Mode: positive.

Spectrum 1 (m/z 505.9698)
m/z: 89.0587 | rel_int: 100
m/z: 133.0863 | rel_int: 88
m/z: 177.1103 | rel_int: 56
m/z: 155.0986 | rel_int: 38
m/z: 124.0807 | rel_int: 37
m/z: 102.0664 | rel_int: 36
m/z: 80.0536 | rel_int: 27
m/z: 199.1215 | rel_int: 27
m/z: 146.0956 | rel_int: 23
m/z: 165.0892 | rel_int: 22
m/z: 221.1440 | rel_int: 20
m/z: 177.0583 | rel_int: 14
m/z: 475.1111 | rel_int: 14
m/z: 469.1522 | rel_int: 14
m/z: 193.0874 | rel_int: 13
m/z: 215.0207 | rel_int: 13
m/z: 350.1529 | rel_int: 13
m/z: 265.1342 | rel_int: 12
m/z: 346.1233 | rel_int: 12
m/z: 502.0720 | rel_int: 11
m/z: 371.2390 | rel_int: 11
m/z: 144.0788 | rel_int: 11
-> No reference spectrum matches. Formula: undetermined. By mass alone: 146.0956 C10H12N+, 133.0863 C6H13O3+, 89.0587 C4H9O2+. Commonly read as 133.0863 (polyethylene glycol unit), 89.0587 (polyethylene glycol unit), though other structures fit. RT 220 s.

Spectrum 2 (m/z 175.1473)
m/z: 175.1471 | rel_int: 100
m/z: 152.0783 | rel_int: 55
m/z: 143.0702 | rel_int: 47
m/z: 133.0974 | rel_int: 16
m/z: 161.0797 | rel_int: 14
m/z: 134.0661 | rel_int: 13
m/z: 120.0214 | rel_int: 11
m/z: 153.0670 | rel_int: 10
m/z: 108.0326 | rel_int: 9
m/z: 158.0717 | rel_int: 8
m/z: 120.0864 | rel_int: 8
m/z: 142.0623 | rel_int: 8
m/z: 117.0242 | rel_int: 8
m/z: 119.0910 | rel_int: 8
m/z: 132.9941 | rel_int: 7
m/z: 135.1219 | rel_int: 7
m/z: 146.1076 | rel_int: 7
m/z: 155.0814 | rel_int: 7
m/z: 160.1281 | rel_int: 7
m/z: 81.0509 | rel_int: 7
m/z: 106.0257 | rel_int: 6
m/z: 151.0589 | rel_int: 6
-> Tentative composition C13H19+. This ion alone may not settle the call. Some main peaks are unassigned, so the spectrum may be mixed. RT 226 s.

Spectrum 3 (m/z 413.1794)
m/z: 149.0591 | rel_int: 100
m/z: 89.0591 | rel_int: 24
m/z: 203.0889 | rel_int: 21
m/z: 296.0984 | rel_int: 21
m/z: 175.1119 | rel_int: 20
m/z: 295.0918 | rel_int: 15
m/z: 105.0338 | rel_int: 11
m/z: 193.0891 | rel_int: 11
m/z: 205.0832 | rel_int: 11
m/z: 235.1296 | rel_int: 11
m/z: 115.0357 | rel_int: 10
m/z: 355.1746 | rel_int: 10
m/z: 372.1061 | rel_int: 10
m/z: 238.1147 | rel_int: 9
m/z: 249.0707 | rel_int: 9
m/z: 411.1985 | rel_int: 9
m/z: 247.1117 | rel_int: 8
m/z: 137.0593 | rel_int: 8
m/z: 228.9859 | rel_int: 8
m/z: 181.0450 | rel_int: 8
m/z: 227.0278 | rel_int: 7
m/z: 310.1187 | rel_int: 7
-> Tentative composition C21H25N4O5+. A better scan would help confirm this. RT 247 s.
Annotated peaks: m/z 105.0338 C7H5O+; m/z 137.0593 C8H9O2+; m/z 149.0591 C9H9O2+; m/z 175.1119 C12H15O+; m/z 193.0891 C14H11N+•; m/z 205.0832 C10H11N3O2+•; m/z 235.1296 C9H19N2O5+; m/z 247.1117 C18H15O+; m/z 310.1187 C17H16N3O3+; m/z 355.1746 C19H23N4O3+ loss of C2H2O2

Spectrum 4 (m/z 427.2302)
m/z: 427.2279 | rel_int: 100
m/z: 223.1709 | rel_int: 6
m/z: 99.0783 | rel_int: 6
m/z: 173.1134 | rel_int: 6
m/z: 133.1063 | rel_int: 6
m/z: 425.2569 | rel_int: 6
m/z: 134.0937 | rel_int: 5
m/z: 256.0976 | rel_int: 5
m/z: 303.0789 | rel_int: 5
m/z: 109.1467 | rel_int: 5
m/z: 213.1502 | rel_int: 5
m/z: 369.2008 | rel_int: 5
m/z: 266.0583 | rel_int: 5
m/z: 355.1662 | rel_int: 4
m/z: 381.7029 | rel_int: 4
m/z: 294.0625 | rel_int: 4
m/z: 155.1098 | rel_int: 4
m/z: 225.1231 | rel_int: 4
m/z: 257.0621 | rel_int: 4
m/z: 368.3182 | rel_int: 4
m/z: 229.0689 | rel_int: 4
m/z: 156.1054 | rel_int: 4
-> Ion formula C20H36NaO8+; adduct and structure open. This ion alone may not settle the call. RT 243 s.

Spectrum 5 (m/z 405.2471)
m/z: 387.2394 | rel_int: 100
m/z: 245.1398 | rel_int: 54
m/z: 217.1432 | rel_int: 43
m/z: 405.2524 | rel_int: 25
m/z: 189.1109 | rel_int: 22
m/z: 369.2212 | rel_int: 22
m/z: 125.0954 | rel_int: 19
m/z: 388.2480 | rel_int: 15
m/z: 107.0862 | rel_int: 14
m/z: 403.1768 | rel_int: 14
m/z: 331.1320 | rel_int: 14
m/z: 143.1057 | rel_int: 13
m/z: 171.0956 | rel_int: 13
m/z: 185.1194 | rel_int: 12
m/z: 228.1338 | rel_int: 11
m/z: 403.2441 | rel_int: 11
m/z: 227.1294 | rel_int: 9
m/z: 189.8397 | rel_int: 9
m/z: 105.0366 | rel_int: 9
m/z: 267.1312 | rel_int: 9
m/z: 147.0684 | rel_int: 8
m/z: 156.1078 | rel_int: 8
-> Tentative composition C20H37O8+. RT 240 s.
Annotated peaks: m/z 107.0862 C8H11+; m/z 125.0954 C8H13O+; m/z 143.1057 C8H15O2+; m/z 189.1109 C9H17O4+; m/z 217.1432 C11H21O4+; m/z 387.2394 C20H35O7+ loss of H2O; m/z 405.2524 C20H37O8+ precursor

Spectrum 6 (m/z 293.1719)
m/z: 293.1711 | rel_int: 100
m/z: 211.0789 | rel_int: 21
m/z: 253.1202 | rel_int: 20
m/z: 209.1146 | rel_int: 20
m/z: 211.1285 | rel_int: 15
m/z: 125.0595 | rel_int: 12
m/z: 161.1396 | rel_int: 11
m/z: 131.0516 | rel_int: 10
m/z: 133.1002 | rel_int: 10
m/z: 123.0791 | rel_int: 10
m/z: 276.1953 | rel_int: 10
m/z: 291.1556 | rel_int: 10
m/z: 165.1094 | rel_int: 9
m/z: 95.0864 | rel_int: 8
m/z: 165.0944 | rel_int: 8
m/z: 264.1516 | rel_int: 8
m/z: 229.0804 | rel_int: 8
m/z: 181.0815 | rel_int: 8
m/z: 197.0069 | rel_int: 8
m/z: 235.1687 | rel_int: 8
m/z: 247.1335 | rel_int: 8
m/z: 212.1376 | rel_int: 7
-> Tentative composition C15H26NaO4+. A better scan would help confirm this. RT 221 s.

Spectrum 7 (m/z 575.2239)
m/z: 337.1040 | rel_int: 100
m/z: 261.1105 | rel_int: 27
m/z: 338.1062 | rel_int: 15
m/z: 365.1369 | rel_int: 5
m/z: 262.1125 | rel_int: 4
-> Tentative composition C31H36NaO9+. RT 228 s.
Annotated peaks: m/z 337.1040 C18H18NaO5+

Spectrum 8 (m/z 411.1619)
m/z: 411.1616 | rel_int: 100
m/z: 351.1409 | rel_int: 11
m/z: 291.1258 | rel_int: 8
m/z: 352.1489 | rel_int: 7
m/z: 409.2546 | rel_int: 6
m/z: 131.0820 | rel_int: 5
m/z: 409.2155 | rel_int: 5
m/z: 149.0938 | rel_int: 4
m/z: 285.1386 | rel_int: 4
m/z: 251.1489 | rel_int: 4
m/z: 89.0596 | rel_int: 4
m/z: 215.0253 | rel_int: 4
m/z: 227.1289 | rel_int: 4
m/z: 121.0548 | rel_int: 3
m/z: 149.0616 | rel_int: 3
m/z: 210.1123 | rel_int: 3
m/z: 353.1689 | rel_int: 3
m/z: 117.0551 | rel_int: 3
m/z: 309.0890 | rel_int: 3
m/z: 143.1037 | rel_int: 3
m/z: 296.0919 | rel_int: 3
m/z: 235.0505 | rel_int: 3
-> Tentative composition C18H28NaO9+. A better scan would help confirm this. RT 226 s.

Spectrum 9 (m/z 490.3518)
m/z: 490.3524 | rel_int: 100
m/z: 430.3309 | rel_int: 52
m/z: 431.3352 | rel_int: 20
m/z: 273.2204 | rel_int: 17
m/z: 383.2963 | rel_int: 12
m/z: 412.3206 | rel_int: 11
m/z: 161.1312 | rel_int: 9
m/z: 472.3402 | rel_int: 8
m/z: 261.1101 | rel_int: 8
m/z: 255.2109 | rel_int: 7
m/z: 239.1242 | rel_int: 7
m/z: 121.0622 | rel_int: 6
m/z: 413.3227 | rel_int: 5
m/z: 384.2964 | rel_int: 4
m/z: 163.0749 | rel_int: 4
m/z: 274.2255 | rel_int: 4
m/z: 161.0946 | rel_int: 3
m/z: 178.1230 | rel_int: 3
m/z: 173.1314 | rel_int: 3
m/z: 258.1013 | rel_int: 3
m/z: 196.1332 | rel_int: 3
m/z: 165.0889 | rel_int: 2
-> Ion formula C29H48NO5+; adduct and structure open. A better scan would help confirm this. RT 238 s.
Annotated peaks: m/z 163.0749 C10H11O2+; m/z 173.1314 C13H17+; m/z 178.1230 C11H16NO+; m/z 196.1332 C11H18NO2+; m/z 255.2109 C19H27+; m/z 273.2204 C19H29O+; m/z 412.3206 C27H42NO2+ loss of C2H6O3; m/z 430.3309 C27H44NO3+ loss of C2H4O2; m/z 472.3402 C29H46NO4+ loss of H2O; m/z 490.3524 C29H48NO5+ precursor

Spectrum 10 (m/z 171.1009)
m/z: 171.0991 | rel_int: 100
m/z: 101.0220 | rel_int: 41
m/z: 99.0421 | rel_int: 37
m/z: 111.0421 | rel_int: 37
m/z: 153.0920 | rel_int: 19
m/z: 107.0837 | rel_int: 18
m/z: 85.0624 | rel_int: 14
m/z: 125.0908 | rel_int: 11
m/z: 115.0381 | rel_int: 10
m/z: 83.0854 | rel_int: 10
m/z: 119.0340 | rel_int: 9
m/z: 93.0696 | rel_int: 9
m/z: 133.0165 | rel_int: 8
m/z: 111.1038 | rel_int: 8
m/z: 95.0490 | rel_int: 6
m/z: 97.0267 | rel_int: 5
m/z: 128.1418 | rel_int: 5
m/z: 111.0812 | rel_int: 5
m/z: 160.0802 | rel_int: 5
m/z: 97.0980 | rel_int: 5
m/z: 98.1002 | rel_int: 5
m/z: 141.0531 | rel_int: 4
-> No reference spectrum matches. Formula: undetermined. Neutral losses: C4H8 to 115.0381, CH2O2 + H2O to 107.0837. By mass alone: 115.0381 C5H7O3+, 111.0812 C7H11O+, 93.0696 C7H9+, 83.0854 C6H11+. RT 236 s.

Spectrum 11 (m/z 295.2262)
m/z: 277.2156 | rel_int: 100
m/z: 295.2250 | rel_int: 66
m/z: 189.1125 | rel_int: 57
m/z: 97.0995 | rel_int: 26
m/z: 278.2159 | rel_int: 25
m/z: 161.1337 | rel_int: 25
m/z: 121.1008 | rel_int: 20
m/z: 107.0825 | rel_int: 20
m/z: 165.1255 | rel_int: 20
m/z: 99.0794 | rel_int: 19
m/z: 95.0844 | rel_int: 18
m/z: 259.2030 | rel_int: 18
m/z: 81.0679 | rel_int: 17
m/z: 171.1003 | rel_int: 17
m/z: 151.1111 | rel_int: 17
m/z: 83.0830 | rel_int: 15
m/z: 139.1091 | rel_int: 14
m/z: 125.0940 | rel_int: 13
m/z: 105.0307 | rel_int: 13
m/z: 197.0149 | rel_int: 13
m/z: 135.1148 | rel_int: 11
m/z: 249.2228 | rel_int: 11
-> Ion formula C18H31O3+; adduct and structure open. RT 241 s.

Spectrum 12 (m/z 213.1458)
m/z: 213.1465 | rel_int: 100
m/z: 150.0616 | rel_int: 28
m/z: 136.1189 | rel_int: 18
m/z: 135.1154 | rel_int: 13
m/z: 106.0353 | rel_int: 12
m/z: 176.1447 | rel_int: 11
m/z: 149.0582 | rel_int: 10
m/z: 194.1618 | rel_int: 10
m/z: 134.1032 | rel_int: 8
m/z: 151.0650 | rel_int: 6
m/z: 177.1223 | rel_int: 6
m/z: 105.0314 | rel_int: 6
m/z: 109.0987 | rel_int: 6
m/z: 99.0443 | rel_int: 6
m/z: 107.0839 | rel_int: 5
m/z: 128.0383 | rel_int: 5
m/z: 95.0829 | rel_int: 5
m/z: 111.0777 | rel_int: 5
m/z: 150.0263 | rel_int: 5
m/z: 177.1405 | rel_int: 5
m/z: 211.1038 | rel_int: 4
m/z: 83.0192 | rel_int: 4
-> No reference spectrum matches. Formula: undetermined. RT 225 s.

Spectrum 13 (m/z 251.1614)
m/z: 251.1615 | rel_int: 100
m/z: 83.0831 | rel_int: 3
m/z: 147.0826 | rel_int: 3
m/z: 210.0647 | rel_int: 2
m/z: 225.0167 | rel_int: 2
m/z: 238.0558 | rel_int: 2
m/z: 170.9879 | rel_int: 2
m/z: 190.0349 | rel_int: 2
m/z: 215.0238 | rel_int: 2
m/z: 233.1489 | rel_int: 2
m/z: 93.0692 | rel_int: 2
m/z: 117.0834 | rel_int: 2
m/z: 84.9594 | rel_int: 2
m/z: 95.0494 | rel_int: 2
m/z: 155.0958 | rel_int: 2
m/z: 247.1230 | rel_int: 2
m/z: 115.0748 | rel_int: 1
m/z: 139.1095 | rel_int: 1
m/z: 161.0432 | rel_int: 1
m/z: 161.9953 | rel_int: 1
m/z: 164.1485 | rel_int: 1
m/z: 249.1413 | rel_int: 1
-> Tentative composition C13H24NaO3+. A better scan would help confirm this. RT 224 s.

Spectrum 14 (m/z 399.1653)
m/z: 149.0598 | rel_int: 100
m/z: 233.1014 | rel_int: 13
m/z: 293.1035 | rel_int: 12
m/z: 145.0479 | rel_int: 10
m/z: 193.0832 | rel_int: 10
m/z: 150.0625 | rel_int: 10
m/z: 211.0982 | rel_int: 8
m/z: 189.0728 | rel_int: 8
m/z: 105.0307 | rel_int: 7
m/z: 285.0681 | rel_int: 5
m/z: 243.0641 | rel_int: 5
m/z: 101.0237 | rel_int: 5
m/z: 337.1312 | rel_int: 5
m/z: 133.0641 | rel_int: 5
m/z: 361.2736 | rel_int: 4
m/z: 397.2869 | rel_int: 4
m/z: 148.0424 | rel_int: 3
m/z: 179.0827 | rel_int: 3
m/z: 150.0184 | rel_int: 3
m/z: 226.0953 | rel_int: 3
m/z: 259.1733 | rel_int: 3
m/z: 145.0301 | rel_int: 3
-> Tentative composition C19H27O9+. A better scan would help confirm this. RT 230 s.
Annotated peaks: m/z 101.0237 C4H5O3+; m/z 133.0641 C9H9O+; m/z 149.0598 C9H9O2+; m/z 233.1014 C10H17O6+

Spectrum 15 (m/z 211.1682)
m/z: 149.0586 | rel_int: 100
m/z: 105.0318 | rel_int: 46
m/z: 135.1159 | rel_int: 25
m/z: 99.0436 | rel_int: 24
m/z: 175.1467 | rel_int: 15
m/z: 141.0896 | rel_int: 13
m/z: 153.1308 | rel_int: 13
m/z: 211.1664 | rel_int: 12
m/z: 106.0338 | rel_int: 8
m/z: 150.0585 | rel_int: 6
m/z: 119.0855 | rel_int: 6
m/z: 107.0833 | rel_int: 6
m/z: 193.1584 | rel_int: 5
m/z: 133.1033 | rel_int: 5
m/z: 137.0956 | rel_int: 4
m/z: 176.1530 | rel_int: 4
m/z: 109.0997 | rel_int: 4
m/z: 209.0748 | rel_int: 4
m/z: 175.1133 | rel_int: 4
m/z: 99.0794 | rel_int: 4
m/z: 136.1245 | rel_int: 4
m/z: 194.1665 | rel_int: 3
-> Tentative composition C13H23O2+. A better scan would help confirm this. Some main peaks are unassigned, so the spectrum may be mixed. RT 228 s.

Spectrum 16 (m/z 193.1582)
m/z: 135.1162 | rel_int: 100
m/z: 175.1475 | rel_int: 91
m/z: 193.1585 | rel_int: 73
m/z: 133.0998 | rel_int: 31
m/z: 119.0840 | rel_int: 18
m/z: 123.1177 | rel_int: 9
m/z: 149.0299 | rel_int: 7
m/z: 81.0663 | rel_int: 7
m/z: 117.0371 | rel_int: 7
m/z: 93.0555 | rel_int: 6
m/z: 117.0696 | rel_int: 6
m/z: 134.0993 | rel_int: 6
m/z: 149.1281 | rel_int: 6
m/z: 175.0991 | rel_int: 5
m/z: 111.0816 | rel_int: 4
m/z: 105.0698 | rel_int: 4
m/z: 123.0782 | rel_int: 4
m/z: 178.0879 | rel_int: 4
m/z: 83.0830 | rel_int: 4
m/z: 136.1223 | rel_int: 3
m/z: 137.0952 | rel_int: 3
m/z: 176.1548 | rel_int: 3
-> Ion formula C13H21O+; adduct and structure open. A better scan would help confirm this. RT 225 s.
Ranked candidates for C13H20O [M+H]+: 39% Ionone, CC(=O)C=CC1C(C)=CCCC1(C)C; 5% 1-(3-methyl-6-prop-1-en-2-ylcyclohex-2-en-1-yl)propan-2-one, C=C(C)C1CCC(C)=CC1CC(C)=O; 56% none of these
Annotated peaks: m/z 105.0698 C8H9+ loss of C5H12O; m/z 135.1162 C10H15+ loss of C3H6O; m/z 175.1475 C13H19+ loss of H2O; m/z 193.1585 C13H21O+ precursor

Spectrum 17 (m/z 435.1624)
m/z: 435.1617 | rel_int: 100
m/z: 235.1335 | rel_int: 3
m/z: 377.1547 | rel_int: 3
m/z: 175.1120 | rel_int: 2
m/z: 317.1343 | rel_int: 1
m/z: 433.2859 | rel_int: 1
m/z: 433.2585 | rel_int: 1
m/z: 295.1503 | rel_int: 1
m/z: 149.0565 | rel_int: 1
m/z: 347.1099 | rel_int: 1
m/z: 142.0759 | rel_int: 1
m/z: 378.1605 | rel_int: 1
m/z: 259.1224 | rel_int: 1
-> Tentative composition C20H28NaO9+. RT 247 s.
Annotated peaks: m/z 149.0565 C7H10NaO2+; m/z 175.1120 C12H15O+; m/z 235.1335 C14H19O3+; m/z 295.1503 C14H24NaO5+; m/z 317.1343 C16H22NaO5+; m/z 347.1099 C16H20NaO7+ loss of C4H8O2; m/z 377.1547 C18H26NaO7+ loss of C2H2O2; m/z 435.1617 C20H28NaO9+ precursor

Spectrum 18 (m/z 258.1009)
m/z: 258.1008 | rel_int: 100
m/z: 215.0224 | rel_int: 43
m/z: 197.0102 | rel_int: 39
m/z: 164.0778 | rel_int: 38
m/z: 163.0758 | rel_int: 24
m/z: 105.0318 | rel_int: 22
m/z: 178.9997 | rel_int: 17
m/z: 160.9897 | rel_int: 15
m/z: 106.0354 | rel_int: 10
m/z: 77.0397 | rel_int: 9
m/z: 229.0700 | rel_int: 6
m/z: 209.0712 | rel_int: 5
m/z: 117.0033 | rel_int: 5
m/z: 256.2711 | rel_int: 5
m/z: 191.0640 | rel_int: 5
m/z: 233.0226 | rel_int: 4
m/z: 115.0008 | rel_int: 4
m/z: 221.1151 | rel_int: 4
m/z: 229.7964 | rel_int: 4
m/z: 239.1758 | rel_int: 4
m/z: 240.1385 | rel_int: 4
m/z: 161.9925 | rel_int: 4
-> Likely calcium adduct ion: CaC10H20NO4+. RT 229 s.

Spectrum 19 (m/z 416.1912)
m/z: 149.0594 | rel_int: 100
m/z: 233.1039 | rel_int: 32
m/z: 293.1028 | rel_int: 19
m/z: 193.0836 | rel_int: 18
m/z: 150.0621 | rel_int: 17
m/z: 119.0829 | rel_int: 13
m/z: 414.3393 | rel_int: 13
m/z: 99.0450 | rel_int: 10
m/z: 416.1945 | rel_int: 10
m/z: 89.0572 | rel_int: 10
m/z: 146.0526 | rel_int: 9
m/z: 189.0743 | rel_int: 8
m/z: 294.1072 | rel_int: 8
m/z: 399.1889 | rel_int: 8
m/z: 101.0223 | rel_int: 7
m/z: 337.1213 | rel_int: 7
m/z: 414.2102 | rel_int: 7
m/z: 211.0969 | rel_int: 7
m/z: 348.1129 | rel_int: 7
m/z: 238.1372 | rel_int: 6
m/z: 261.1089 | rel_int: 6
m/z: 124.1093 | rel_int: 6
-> Tentative composition C20H26N5O5+. A better scan would help confirm this. RT 230 s.
Annotated peaks: m/z 101.0223 C4H5O3+; m/z 149.0594 C9H9O2+; m/z 193.0836 C9H11N3O2+•; m/z 233.1039 C11H13N4O2+; m/z 293.1028 C18H15NO3+•; m/z 416.1945 C20H26N5O5+ precursor

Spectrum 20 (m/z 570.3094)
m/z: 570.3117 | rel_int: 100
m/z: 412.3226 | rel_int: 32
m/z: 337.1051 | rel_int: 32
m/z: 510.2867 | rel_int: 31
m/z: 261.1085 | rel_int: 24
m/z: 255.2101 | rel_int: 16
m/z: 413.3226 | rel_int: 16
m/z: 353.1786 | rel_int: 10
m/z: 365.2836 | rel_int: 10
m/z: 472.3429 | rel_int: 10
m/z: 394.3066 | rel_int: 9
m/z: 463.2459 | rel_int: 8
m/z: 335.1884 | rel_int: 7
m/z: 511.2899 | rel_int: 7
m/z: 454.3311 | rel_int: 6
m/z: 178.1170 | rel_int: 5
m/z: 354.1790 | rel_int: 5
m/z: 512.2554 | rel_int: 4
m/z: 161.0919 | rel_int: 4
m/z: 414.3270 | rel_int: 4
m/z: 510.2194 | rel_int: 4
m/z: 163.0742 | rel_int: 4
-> Likely formula C29H47NO8S ([M+H]+, ion C29H48NO8S+). RT 229 s.

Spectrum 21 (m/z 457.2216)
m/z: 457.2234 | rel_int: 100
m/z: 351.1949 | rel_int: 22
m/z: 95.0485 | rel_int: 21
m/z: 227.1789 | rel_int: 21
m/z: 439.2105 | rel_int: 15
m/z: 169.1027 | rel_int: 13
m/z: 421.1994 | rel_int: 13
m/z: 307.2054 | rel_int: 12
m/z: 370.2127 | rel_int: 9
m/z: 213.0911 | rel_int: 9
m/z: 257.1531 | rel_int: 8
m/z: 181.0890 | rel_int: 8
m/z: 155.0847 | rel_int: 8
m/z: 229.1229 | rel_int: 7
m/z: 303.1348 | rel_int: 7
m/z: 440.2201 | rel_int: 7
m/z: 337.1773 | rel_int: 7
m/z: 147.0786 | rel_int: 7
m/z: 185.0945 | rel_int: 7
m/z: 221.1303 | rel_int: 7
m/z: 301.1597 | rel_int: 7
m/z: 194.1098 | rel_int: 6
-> Tentative composition C26H33O7+. RT 222 s.
Annotated peaks: m/z 95.0485 C6H7O+; m/z 155.0847 C12H11+; m/z 194.1098 C15H14+•; m/z 213.0911 C14H13O2+; m/z 227.1789 C17H23+; m/z 229.1229 C15H17O2+; m/z 257.1531 C17H21O2+; m/z 307.2054 C22H27O+; m/z 351.1949 C23H27O3+; m/z 370.2127 C23H30O4+•; m/z 421.1994 C26H29O5+ loss of 2 H2O; m/z 439.2105 C26H31O6+ loss of H2O; m/z 440.2201 C26H32O6+•; m/z 457.2234 C26H33O7+ precursor

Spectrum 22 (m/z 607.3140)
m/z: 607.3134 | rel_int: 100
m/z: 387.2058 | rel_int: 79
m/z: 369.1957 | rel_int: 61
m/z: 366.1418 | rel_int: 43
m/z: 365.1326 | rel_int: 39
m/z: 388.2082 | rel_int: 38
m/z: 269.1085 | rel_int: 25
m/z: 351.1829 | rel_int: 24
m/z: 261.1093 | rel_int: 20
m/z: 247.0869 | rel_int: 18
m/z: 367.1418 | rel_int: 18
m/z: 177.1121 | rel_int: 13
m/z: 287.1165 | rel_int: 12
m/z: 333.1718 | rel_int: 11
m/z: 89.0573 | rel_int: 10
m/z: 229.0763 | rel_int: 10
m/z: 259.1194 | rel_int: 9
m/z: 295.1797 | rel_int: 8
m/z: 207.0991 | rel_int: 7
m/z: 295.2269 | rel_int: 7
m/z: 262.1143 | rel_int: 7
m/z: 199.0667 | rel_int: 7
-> Likely formula C33H42N4O7 ([M+H]+, ion C33H43N4O7+). A better scan would help confirm this. RT 241 s.
Annotated peaks: m/z 247.0869 C16H11N2O+; m/z 259.1194 C13H15N4O2+; m/z 261.1093 C10H17N2O6+; m/z 287.1165 C19H15N2O+; m/z 295.1797 C19H23N2O+; m/z 295.2269 C18H31O3+; m/z 365.1326 C17H21N2O7+; m/z 366.1418 C17H22N2O7+•; m/z 369.1957 C25H25N2O+; m/z 387.2058 C25H27N2O2+; m/z 607.3134 C33H43N4O7+ precursor

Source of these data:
Source: Homo sapiens
Mass spectrometer: maXis
Preparation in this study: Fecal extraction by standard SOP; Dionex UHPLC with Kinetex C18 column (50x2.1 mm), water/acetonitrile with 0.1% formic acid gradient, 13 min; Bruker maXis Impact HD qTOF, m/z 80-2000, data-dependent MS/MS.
Sample: material: feces
Title: Danone fermentation study
